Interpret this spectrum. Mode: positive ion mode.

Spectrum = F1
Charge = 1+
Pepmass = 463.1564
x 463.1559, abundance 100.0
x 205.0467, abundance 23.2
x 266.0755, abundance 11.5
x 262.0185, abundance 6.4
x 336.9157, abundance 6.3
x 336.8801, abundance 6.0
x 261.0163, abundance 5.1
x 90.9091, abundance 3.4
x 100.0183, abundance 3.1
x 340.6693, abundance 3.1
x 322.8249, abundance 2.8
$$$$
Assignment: Composition C21H28NaO10+; not identified further. This scan alone may not settle the call. tR 3.0 min.

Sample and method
Organism: Aloe camperi
Acquired on: Orbitrap Fusion
Material: stem
Setting: botanical garden, adult live plants
Dataset: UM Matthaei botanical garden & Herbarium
Tags: Plant peptides
